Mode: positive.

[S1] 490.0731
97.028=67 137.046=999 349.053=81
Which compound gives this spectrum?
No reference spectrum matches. Formula: undetermined. By mass alone: 137.046 C5H5N4O+, 97.028 C5H5O2+. RT 590 s. CE 40.

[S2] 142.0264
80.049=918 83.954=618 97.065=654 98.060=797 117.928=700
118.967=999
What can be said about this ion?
Tentative composition C2H9NO4P+. This ion alone may not settle the call. RT 588 s. CE 40.

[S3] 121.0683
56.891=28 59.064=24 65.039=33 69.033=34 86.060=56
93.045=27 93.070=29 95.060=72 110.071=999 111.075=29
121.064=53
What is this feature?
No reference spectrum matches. Formula: undetermined. RT 585 s. CE 40.

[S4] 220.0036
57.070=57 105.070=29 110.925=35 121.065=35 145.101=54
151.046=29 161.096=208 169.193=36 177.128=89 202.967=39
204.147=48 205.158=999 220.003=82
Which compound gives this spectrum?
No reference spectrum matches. Formula: undetermined. RT 591 s. CE 40.

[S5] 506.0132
97.028=104 [C5H5O2+] 136.062=999 [C5H6N5+] 488.002=80 [C11H16N5O11P2S+]
Identity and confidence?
Tentative composition C11H18N5O12P2S+. RT 588 s. CE 40.
Ranked candidates for C11H17N5O12P2S [M+H]+: 5% Nc1ncnc2c1ncn2C1OC(COP(=O)(O)CS(=O)(=O)O)C(O)C1OP(=O)(O)O | 5% Nc1ncnc2c1ncn2C1OC(COP(=O)(O)CS(=O)(=O)O)C(OP(=O)(O)O)C1O | 90% none of these

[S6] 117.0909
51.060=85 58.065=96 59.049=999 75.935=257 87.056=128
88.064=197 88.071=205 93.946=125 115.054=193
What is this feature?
The ion is C6H13O2+. RT 589 s. CE 40.

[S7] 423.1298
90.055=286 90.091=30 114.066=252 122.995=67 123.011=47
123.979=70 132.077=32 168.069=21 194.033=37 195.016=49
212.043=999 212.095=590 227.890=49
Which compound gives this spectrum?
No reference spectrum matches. Formula: undetermined. By mass alone: 114.066 C4H8N3O+, 90.055 C3H8NO2+. The spectrum may be mixed. RT 586 s. CE 40.

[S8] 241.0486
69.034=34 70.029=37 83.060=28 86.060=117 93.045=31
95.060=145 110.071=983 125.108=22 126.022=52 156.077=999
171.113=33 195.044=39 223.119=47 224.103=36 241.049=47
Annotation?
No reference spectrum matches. Formula candidates: C9H10ClN4O2+ 0.85. Top candidate: [M+H]+ of C9H9ClN4O2. Assuming C9H10ClN4O2+: assigned ions: 110.071 C5H8N3+, 95.060 C5H7N2+, 86.060 C4H8NO+. The spectrum may be mixed. RT 588 s. CE 40.

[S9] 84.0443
55.833=12 56.050=265 [C3H6N+] 78.471=13 84.044=999 [precursor]
What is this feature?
Tentative composition C4H6NO+. Possibly formed in the source. RT 586 s. CE 40.

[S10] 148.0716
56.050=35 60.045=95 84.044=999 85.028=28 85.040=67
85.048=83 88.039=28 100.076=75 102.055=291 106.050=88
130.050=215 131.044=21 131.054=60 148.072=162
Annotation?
C4H10N3O3+; most likely C4H9N3O3 as [M+H]+. No structure assigned. The spectrum may be mixed. RT 587 s. CE 40.

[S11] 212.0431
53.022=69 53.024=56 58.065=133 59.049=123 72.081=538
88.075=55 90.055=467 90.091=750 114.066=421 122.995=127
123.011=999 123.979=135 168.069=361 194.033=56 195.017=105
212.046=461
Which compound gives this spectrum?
Tentative composition C4H11N3O5P+. The spectrum may be mixed. RT 589 s. CE 40.

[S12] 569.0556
97.028=35 136.062=999 [C5H6N5+] 348.070=58 428.036=337 [C10H16N5O10P2+]
What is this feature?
C12H24N6O14P3+; most likely C12H20N5O14P3 as [M+NH4]+. No structure assigned. Class: Purine nucleotides. RT 590 s. CE 40.
Ranked candidates for C12H20N5O14P3 [M+NH4]+: 13% Nc1ncnc2c1ncn2C1OC(COP(=O)(O)OP(=O)(O)OP(=O)(O)OCCO)C(O)C1O (in silico) | 87% none of these

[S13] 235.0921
56.050=40 57.070=34 60.045=501 [C2H6NO+] 84.044=905 [C4H6NO+] 88.039=164 [C3H6NO2+]
98.059=32 101.059=66 [C5H9O2+] 102.055=46 [C4H8NO2+] 106.050=999 [C3H8NO3+] 116.075=30
126.054=120 [C6H8NO2+] 130.050=286 [C5H8NO3+] 137.052=38 171.076=70 [C7H11N2O3+] 172.061=171 [C7H10NO4+]
174.084=38 179.106=64 217.082=229 [C8H13N2O5+] 217.193=44 218.065=74 [C8H12NO6+]
218.110=134 235.093=224 [precursor]
Best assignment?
[M+H]+ of C8H14N2O6; a weak lead is H-glu-ser-oh, NC(CCC(=O)O)C(=O)NC(CO)C(=O)O or something close to it. Class: Carboxylic acids and derivatives. RT 587 s. CE 40.
Ranked candidates for C8H14N2O6 [M+H]+: 67% H-glu-ser-oh, NC(CCC(=O)O)C(=O)NC(CO)C(=O)O | 3% NC(CCC(=O)NC(CO)C(=O)O)C(=O)O | 30% none of these

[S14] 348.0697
97.028=69 [C5H5O2+] 136.062=999 [C5H6N5+] 226.904=23 348.070=91 [precursor]
What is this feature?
[M+H]+ of C10H14N5O7P; a weak lead is adenosine 5'-monophosphate, Nc1ncnc2c1ncn2C1OC(COP(=O)(O)O)C(O)C1O or something close to it. RT 585 s. CE 40.
Ranked candidates for C10H14N5O7P [M+H]+: 48% adenosine 5'-monophosphate, Nc1ncnc2c1ncn2C1OC(COP(=O)(O)O)C(O)C1O | 10% 2'-Adenylic acid, Nc1ncnc2c1ncn2C1OC(CO)C(O)C1OP(=O)(O)O | 3% 3'-AMP, Nc1ncnc2c1ncn2C1OC(CO)C(OP(=O)(O)O)C1O | 3% Alpha-adenosine monophosphate, Nc1ncnc2ncn(C3OC(COP(=O)(O)O)C(O)C3O)c12 | 36% none of these

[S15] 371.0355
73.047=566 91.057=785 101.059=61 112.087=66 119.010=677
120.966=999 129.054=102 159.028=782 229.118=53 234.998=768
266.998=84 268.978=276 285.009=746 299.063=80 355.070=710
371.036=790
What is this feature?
The ion is C10H13N4NaO8P+. RT 591 s. CE 40.

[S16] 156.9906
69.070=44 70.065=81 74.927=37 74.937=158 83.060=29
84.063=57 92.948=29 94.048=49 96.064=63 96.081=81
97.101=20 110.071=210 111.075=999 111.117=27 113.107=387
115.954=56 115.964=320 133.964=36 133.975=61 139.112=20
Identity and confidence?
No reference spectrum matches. Formula: undetermined. The spectrum may be mixed. RT 587 s. CE 40.

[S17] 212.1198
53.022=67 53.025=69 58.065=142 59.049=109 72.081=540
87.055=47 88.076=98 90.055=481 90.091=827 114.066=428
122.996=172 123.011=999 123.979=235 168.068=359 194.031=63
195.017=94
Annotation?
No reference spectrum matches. Formula: undetermined. By mass alone: 72.081 C4H10N+, 58.065 C3H8N+. The spectrum may be mixed. RT 589 s. CE 40.

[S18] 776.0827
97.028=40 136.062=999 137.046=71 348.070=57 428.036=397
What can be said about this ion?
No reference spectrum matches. Formula: undetermined. By mass alone: 137.046 C5H5N4O+, 136.062 C5H6N5+. Commonly read as 136.062 (protonated adenine), though other structures fit. RT 589 s. CE 40.

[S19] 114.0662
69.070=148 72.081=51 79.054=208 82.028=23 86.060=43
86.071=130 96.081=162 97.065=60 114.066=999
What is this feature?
The ion is C4H8N3O+. This ion alone may not settle the call. The spectrum may be mixed. RT 590 s. CE 40.

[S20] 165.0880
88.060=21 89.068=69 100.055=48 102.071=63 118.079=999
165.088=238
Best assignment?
Tentative composition C8H14NaO2+. This ion alone may not settle the call. Some main peaks are unassigned, so the spectrum may be mixed. RT 588 s. CE 40.

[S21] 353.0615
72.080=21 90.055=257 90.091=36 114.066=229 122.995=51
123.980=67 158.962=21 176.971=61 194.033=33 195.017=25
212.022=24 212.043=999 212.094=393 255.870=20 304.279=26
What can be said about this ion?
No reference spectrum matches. Formula: undetermined. Neutral losses: C2H8NO4P to 212.043. By mass alone: 114.066 C4H8N3O+, 90.055 C3H8NO2+. RT 590 s. CE 40.

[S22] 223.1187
68.049=24 85.076=222 [C4H9N2+] 93.045=21 95.060=689 [C5H7N2+] 110.071=724 [C5H8N3+]
121.028=39 138.066=64 [C6H8N3O+] 149.023=999 177.054=241 177.113=126
179.129=202 [C9H15N4+] 205.108=82 [C10H13N4O+] 209.011=22 223.119=513 [precursor]
What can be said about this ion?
C10H15N4O2+; most likely C10H14N4O2 as [M+H]+. No structure assigned. Class: Carboxylic acids and derivatives. The spectrum may be mixed. RT 587 s. CE 40.
Ranked candidates: 8% Homocarnosine, NCCCC(=O)NC(Cc1cnc[nH]1)C(=O)O as [M+H-H2O]+ | 5% O=C(O)C(Cc1cnc[nH]1)NC1=NCCC1 as [M+H]+ (in silico) | 3% N=C1CCCN1C(Cc1cnc[nH]1)C(=O)O as [M+H]+ (in silico) | 84% none of these

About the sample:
Mass spectrometer: Thermo Q Exactive HF-X Orbitrap
Method: data-dependent MS/MS, positive mode
Run type: pooled QC
Sample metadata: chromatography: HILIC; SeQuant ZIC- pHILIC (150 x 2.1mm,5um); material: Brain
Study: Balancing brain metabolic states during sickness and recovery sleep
